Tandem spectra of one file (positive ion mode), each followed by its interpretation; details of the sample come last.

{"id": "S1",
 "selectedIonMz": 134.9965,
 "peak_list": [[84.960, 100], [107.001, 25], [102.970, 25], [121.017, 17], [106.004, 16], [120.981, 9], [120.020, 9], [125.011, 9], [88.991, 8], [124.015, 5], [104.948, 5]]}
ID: Reads as metal adduct ion. Observed at 24.6 min.

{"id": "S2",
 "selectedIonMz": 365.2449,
 "peak_list": [[365.245, 100, "C18H38O5P+ (precursor)"], [341.236, 22], [359.247, 13], [81.070, 10, "C6H9+"], [95.086, 8, "C7H11+"], [67.055, 7, "C5H7+"], [69.070, 7, "C5H9+"], [109.101, 5, "C8H13+"], [323.226, 4], [57.070, 4, "C4H9+"], [121.101, 4, "C9H13+"], [93.070, 3, "C7H9+"], [79.055, 3, "C6H7+"], [71.086, 3, "C5H11+"], [333.279, 3], [360.251, 3], [191.109, 3], [107.086, 3, "C8H11+"], [149.012, 3], [135.116, 3, "C10H15+"], [83.086, 2, "C6H11+"], [55.055, 2, "C4H7+"], [342.241, 2], [235.170, 2, "C15H23O2+"], [137.132, 2, "C10H17+"], [97.101, 2, "C7H13+"], [351.252, 2], [263.200, 2], [123.117, 1, "C9H15+"], [181.989, 1], [85.102, 1, "C6H13+"]]}
ID: Best ion formula, uncertain: C18H38O5P+. This scan alone may not settle the call. Observed at 24.5 min.
Chance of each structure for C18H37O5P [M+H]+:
  10-phosphonooctadecanoic acid, CCCCCCCCC(CCCCCCCCC(=O)O)P(=O)(O)O: 0.08
  2-phosphonooctadecanoic acid, CCCCCCCCCCCCCCCCC(C(=O)O)P(=O)(O)O: 0.03
  other: 0.89

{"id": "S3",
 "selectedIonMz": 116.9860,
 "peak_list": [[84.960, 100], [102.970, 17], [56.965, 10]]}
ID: Reads as inorganic or metal-containing ion. Observed at 24.5 min.

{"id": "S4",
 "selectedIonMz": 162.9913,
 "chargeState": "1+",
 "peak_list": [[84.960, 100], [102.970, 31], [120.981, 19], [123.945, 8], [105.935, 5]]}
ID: Reads as inorganic or metal-containing ion. Observed at 24.6 min.

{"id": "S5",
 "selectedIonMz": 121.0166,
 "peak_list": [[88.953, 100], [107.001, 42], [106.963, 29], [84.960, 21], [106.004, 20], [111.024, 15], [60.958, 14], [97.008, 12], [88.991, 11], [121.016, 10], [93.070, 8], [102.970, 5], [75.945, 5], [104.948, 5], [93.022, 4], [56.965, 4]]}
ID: Precursor loses CH4O to 88.991. Observed at 24.6 min.

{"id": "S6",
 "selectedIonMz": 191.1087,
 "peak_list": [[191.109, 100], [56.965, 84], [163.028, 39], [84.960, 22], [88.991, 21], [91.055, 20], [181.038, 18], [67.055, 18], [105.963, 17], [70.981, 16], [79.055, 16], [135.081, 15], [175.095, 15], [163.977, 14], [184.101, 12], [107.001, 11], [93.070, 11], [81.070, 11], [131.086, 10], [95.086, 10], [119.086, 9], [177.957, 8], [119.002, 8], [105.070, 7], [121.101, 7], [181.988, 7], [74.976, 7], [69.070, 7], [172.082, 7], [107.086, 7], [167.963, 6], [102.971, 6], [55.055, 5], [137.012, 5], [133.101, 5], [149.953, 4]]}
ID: Low-mass fragments fit 135.081 C9H11O+, 133.101 C10H13+, 131.086 C10H11+, 119.086 C9H11+, 107.086 C8H11+, 105.070 C8H9+, 95.086 C7H11+, 93.070 C7H9+, 91.055 C7H7+, 81.070 C6H9+, 79.055 C6H7+, 69.070 C5H9+, 67.055 C5H7+, 55.055 C4H7+. Often a marker: 91.055 (benzyl or tropylium); isomers are possible. Observed at 24.6 min.

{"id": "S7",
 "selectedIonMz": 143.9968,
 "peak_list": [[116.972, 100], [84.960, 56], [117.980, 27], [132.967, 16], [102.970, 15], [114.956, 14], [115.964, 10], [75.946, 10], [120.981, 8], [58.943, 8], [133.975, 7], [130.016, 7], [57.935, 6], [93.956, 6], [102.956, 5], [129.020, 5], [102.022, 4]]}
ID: Reads as inorganic or metal-containing ion. Observed at 24.5 min.

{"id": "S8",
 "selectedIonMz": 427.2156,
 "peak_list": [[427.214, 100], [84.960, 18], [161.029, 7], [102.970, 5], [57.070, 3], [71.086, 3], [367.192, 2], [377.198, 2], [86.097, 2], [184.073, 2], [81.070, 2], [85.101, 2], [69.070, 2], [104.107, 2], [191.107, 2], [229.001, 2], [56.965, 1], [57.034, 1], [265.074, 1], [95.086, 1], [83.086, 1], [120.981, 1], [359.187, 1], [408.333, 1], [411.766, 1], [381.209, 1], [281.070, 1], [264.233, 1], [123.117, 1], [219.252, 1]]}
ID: Low-mass fragments fit 104.107 C5H14NO+, 95.086 C7H11+, 86.097 C5H12N+, 85.101 C6H13+, 83.086 C6H11+, 81.070 C6H9+, 71.086 C5H11+, 69.070 C5H9+, 57.070 C4H9+, 57.034 C3H5O+. Observed at 24.6 min.

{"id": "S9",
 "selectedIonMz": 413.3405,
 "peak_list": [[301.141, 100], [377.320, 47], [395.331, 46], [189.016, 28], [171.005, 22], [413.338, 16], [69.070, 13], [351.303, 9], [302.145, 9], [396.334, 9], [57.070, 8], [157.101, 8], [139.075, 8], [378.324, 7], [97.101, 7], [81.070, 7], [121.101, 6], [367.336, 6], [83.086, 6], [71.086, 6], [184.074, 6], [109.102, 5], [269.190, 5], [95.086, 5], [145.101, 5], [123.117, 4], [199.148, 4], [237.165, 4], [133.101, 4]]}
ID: Best ion formula, uncertain: C28H45O2+. This scan alone may not settle the call. Observed at 24.6 min.

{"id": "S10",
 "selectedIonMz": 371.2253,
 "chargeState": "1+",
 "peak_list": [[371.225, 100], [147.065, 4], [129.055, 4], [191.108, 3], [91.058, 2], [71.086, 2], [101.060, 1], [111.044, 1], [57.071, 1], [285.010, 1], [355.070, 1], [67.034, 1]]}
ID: Likely magnesium adduct ion: MgC16H36O6Na+. Observed at 24.6 min.

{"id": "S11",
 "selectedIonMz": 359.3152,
 "peak_list": [[95.086, 100, "C7H11+"], [81.070, 95, "C6H9+"], [341.305, 82, "C21H41O3+ (H2O lost)"], [71.086, 74, "C5H11+"], [57.071, 72, "C4H9+"], [93.070, 65, "C7H9+"], [109.101, 64, "C8H13+"], [67.055, 57, "C5H7+"], [131.085, 52, "C10H11+"], [119.086, 52, "C9H11+"], [107.086, 48, "C8H11+"], [133.101, 48, "C10H13+"], [121.101, 46, "C9H13+"], [91.055, 46, "C7H7+"], [145.102, 43, "C11H13+"], [85.102, 41, "C6H13+"], [147.117, 40, "C11H15+"], [83.086, 38, "C6H11+"], [79.055, 38, "C6H7+"], [105.070, 36, "C8H9+"], [159.117, 35, "C12H15+"], [97.101, 34, "C7H13+"], [69.070, 33, "C5H9+"], [117.070, 31, "C9H9+"], [173.132, 29, "C13H17+"], [267.269, 29, "C18H35O+ (C3H8O3 lost)"], [123.117, 25, "C9H15+"], [161.133, 23, "C12H17+"], [135.117, 23, "C10H15+"], [111.117, 22, "C8H15+"], [187.148, 19, "C14H19+"], [171.117, 19], [149.132, 17, "C11H17+"], [55.055, 16, "C4H7+"], [199.148, 15], [161.096, 14]]}
ID: Probably MG 18:0, C21H42O4, as [M+H]+. Observed at 24.6 min.

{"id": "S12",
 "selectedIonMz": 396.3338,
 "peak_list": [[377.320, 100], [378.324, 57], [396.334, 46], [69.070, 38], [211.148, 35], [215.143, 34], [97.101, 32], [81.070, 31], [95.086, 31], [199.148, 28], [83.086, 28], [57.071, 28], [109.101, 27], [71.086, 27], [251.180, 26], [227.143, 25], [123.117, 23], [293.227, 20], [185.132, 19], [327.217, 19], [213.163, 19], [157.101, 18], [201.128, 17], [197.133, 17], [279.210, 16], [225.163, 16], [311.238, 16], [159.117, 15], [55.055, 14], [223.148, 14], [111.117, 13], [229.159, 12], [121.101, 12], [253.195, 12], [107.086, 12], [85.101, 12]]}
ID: Ion formula C28H43O+; adduct and structure open. Class: Steroids and steroid derivatives. What was isolated is the M+1 isotope of that ion. Observed at 24.6 min.

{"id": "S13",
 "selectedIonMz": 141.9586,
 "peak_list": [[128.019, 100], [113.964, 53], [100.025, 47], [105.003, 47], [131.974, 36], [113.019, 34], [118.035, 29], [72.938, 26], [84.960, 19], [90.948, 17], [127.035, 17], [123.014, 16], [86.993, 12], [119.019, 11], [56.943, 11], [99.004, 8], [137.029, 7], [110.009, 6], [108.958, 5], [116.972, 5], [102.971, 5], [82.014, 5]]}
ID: Likely iron adduct ion: FeC3H4NO2+. Observed at 24.6 min.

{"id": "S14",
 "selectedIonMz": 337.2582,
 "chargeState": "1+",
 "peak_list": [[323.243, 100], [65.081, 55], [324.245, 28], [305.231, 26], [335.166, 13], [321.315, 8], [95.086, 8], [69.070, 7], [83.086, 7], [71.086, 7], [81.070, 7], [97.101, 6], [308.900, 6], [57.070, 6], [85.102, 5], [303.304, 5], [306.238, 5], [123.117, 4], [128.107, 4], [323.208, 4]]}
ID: Low-mass fragments fit 97.101 C7H13+, 95.086 C7H11+, 85.102 C6H13+, 83.086 C6H11+, 81.070 C6H9+, 71.086 C5H11+, 69.070 C5H9+, 57.070 C4H9+. Observed at 24.5 min.

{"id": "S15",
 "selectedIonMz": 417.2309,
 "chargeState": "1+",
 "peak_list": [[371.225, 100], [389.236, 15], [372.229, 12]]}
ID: Precursor loses CO to 389.236, CH2O2 to 371.225. Observed at 24.6 min.

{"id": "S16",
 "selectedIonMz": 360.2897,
 "peak_list": [[57.070, 100, "C4H9+"], [71.086, 92, "C5H11+"], [95.086, 77, "C7H11+"], [341.305, 76], [85.102, 64, "C6H13+"], [109.101, 49, "C8H13+"], [81.070, 47, "C6H9+"], [97.101, 44, "C7H13+"], [83.086, 35, "C6H11+"], [342.308, 29], [67.055, 26, "C5H7+"], [123.117, 22, "C9H15+"], [69.070, 21, "C5H9+"], [111.117, 19, "C8H15+"], [267.268, 18, "C18H35O+ (C5H3NO lost)"], [137.132, 13, "C10H17+"], [285.279, 12], [55.055, 11, "C4H7+"], [268.272, 8], [57.034, 8, "C3H5O+"], [99.117, 7, "C7H15+"], [96.089, 7], [75.044, 6, "C3H7O2+"], [72.089, 6], [98.105, 5], [86.105, 5], [110.105, 5], [58.074, 5], [125.133, 5, "C9H17+"], [79.055, 4, "C6H7+"], [107.086, 4, "C8H11+"], [93.070, 4, "C7H9+"], [119.086, 4, "C9H11+"], [121.101, 4, "C9H13+"]]}
ID: Best ion formula, uncertain: C23H38NO2+. Observed at 24.5 min.

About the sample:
Organism: Pavona decussata
Mass spectrometer: ThermoTM Q-ExactiveTM mass spectrometer
Preparation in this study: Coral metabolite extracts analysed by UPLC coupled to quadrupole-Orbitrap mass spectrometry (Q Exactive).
Sample metadata: material: coral
Project: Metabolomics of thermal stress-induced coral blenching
